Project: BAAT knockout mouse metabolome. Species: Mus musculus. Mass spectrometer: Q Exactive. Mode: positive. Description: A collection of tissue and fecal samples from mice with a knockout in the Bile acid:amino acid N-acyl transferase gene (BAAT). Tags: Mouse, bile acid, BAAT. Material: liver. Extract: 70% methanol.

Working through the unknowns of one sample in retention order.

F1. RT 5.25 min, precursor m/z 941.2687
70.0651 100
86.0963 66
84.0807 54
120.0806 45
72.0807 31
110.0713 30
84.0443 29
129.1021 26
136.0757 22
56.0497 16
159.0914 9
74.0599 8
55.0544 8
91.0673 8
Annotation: Small ions: 159.0914 C10H11N2+, 136.0757 C8H10NO+, 110.0713 C5H8N3+, 86.0963 C5H12N+, 84.0807 C5H10N+, 84.0443 C4H6NO+, 74.0599 C3H8NO+, 72.0807 C4H10N+, 70.0651 C4H8N+, 56.0497 C3H6N+, 55.0544 C4H7+. Often a marker: 136.0757 (tyrosine immonium), 110.0713 (histidine immonium), 86.0963 (leucine or isoleucine immonium); isomers are possible.

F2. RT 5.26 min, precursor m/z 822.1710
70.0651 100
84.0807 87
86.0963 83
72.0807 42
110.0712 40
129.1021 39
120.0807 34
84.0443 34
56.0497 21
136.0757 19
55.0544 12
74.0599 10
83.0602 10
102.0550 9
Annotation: Small ions: 136.0757 C8H10NO+, 110.0712 C5H8N3+, 102.0550 C4H8NO2+, 86.0963 C5H12N+, 84.0807 C5H10N+, 84.0443 C4H6NO+, 83.0602 C4H7N2+, 74.0599 C3H8NO+, 72.0807 C4H10N+, 70.0651 C4H8N+, 56.0497 C3H6N+, 55.0544 C4H7+. Often a marker: 136.0757 (tyrosine immonium), 110.0712 (histidine immonium), 86.0963 (leucine or isoleucine immonium); isomers are possible.

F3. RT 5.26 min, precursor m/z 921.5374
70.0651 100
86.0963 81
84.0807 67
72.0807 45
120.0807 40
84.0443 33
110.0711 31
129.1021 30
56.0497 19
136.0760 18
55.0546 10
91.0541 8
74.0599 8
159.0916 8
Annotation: Small ions: 159.0916 C10H11N2+, 136.0760 C8H10NO+, 110.0711 C5H8N3+, 91.0541 C7H7+, 86.0963 C5H12N+, 84.0807 C5H10N+, 84.0443 C4H6NO+, 74.0599 C3H8NO+, 72.0807 C4H10N+, 70.0651 C4H8N+, 56.0497 C3H6N+, 55.0546 C4H7+. Often a marker: 136.0760 (tyrosine immonium), 110.0711 (histidine immonium), 86.0963 (leucine or isoleucine immonium); isomers are possible.

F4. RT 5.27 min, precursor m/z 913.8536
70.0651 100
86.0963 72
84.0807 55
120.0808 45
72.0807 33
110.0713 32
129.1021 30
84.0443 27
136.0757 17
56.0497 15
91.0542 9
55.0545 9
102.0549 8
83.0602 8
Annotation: Small ions: 136.0757 C8H10NO+, 110.0713 C5H8N3+, 102.0549 C4H8NO2+, 91.0542 C7H7+, 86.0963 C5H12N+, 84.0807 C5H10N+, 84.0443 C4H6NO+, 83.0602 C4H7N2+, 72.0807 C4H10N+, 70.0651 C4H8N+, 56.0497 C3H6N+, 55.0545 C4H7+. Often a marker: 136.0757 (tyrosine immonium), 110.0713 (histidine immonium), 86.0963 (leucine or isoleucine immonium); isomers are possible.

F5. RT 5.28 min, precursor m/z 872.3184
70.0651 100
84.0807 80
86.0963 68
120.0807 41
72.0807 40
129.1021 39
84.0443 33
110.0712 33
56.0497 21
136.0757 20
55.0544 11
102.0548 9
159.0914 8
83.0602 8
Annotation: Small ions: 159.0914 C10H11N2+, 136.0757 C8H10NO+, 110.0712 C5H8N3+, 102.0548 C4H8NO2+, 86.0963 C5H12N+, 84.0807 C5H10N+, 84.0443 C4H6NO+, 83.0602 C4H7N2+, 72.0807 C4H10N+, 70.0651 C4H8N+, 56.0497 C3H6N+, 55.0544 C4H7+. Often a marker: 136.0757 (tyrosine immonium), 110.0712 (histidine immonium), 86.0963 (leucine or isoleucine immonium); isomers are possible.

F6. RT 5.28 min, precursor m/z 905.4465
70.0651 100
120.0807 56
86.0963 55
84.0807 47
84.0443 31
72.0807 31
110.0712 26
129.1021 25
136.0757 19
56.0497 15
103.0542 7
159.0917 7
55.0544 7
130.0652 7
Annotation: Small ions: 159.0917 C10H11N2+, 136.0757 C8H10NO+, 130.0652 C9H8N+, 110.0712 C5H8N3+, 103.0542 C8H7+, 86.0963 C5H12N+, 84.0807 C5H10N+, 84.0443 C4H6NO+, 72.0807 C4H10N+, 70.0651 C4H8N+, 56.0497 C3H6N+, 55.0544 C4H7+. Often a marker: 136.0757 (tyrosine immonium), 110.0712 (histidine immonium), 86.0963 (leucine or isoleucine immonium); isomers are possible.

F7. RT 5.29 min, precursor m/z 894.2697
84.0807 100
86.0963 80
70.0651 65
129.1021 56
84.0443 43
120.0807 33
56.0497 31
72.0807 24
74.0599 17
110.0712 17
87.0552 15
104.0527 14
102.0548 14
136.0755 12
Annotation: Small ions: 136.0755 C8H10NO+, 110.0712 C5H8N3+, 102.0548 C4H8NO2+, 87.0552 C3H7N2O+, 86.0963 C5H12N+, 84.0807 C5H10N+, 84.0443 C4H6NO+, 74.0599 C3H8NO+, 72.0807 C4H10N+, 70.0651 C4H8N+, 56.0497 C3H6N+. Often a marker: 110.0712 (histidine immonium), 86.0963 (leucine or isoleucine immonium), 84.0807 (lysine or pipecolate immonium); isomers are possible.

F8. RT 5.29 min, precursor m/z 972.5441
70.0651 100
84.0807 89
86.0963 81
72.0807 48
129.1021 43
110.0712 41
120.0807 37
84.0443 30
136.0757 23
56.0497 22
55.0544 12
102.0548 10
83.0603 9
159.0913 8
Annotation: Small ions: 159.0913 C10H11N2+, 136.0757 C8H10NO+, 110.0712 C5H8N3+, 102.0548 C4H8NO2+, 86.0963 C5H12N+, 84.0807 C5H10N+, 84.0443 C4H6NO+, 83.0603 C4H7N2+, 72.0807 C4H10N+, 70.0651 C4H8N+, 56.0497 C3H6N+, 55.0544 C4H7+. Often a marker: 136.0757 (tyrosine immonium), 110.0712 (histidine immonium), 86.0963 (leucine or isoleucine immonium); isomers are possible.

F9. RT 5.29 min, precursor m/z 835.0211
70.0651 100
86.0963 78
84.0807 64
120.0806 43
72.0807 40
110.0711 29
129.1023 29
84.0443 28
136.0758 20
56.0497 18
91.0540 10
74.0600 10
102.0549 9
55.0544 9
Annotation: Small ions: 136.0758 C8H10NO+, 110.0711 C5H8N3+, 102.0549 C4H8NO2+, 91.0540 C7H7+, 86.0963 C5H12N+, 84.0807 C5H10N+, 84.0443 C4H6NO+, 74.0600 C3H8NO+, 72.0807 C4H10N+, 70.0651 C4H8N+, 56.0497 C3H6N+, 55.0544 C4H7+. Often a marker: 136.0758 (tyrosine immonium), 110.0711 (histidine immonium), 86.0963 (leucine or isoleucine immonium); isomers are possible.

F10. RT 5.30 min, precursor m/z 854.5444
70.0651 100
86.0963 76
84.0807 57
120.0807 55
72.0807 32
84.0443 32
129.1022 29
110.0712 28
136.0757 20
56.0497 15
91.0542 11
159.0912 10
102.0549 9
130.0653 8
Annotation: Small ions: 159.0912 C10H11N2+, 136.0757 C8H10NO+, 130.0653 C9H8N+, 110.0712 C5H8N3+, 102.0549 C4H8NO2+, 91.0542 C7H7+, 86.0963 C5H12N+, 84.0807 C5H10N+, 84.0443 C4H6NO+, 72.0807 C4H10N+, 70.0651 C4H8N+, 56.0497 C3H6N+. Often a marker: 136.0757 (tyrosine immonium), 110.0712 (histidine immonium), 86.0963 (leucine or isoleucine immonium); isomers are possible.

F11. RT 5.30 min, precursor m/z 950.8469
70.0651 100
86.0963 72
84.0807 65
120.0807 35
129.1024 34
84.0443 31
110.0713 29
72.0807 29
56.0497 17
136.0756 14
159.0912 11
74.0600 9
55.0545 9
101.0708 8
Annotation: Small ions: 159.0912 C10H11N2+, 136.0756 C8H10NO+, 110.0713 C5H8N3+, 101.0708 C4H9N2O+, 86.0963 C5H12N+, 84.0807 C5H10N+, 84.0443 C4H6NO+, 74.0600 C3H8NO+, 72.0807 C4H10N+, 70.0651 C4H8N+, 56.0497 C3H6N+, 55.0545 C4H7+. Often a marker: 110.0713 (histidine immonium), 86.0963 (leucine or isoleucine immonium), 84.0807 (lysine or pipecolate immonium); isomers are possible.

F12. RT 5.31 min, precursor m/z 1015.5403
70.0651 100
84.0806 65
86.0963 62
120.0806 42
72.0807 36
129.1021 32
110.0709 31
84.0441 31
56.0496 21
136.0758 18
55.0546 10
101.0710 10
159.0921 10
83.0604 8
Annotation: Small ions: 159.0921 C10H11N2+, 136.0758 C8H10NO+, 110.0709 C5H8N3+, 101.0710 C4H9N2O+, 86.0963 C5H12N+, 84.0806 C5H10N+, 84.0441 C4H6NO+, 83.0604 C4H7N2+, 72.0807 C4H10N+, 70.0651 C4H8N+, 56.0496 C3H6N+, 55.0546 C4H7+. Often a marker: 136.0758 (tyrosine immonium), 110.0709 (histidine immonium), 86.0963 (leucine or isoleucine immonium); isomers are possible.

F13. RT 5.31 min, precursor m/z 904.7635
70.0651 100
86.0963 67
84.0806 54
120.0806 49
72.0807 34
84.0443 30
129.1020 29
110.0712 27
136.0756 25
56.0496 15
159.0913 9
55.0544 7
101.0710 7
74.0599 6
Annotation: Small ions: 159.0913 C10H11N2+, 136.0756 C8H10NO+, 110.0712 C5H8N3+, 101.0710 C4H9N2O+, 86.0963 C5H12N+, 84.0806 C5H10N+, 84.0443 C4H6NO+, 74.0599 C3H8NO+, 72.0807 C4H10N+, 70.0651 C4H8N+, 56.0496 C3H6N+, 55.0544 C4H7+. Often a marker: 136.0756 (tyrosine immonium), 110.0712 (histidine immonium), 86.0963 (leucine or isoleucine immonium); isomers are possible.

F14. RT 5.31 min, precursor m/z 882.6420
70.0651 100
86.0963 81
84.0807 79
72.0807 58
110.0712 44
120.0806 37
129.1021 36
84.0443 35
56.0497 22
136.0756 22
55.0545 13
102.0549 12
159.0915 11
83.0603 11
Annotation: Small ions: 159.0915 C10H11N2+, 136.0756 C8H10NO+, 110.0712 C5H8N3+, 102.0549 C4H8NO2+, 86.0963 C5H12N+, 84.0807 C5H10N+, 84.0443 C4H6NO+, 83.0603 C4H7N2+, 72.0807 C4H10N+, 70.0651 C4H8N+, 56.0497 C3H6N+, 55.0545 C4H7+. Often a marker: 136.0756 (tyrosine immonium), 110.0712 (histidine immonium), 86.0963 (leucine or isoleucine immonium); isomers are possible.

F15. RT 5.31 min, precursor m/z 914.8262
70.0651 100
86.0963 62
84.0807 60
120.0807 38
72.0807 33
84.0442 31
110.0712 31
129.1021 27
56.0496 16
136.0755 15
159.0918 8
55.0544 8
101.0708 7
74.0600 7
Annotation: Small ions: 159.0918 C10H11N2+, 136.0755 C8H10NO+, 110.0712 C5H8N3+, 101.0708 C4H9N2O+, 86.0963 C5H12N+, 84.0807 C5H10N+, 84.0442 C4H6NO+, 74.0600 C3H8NO+, 72.0807 C4H10N+, 70.0651 C4H8N+, 56.0496 C3H6N+, 55.0544 C4H7+. Often a marker: 110.0712 (histidine immonium), 86.0963 (leucine or isoleucine immonium), 84.0807 (lysine or pipecolate immonium); isomers are possible.
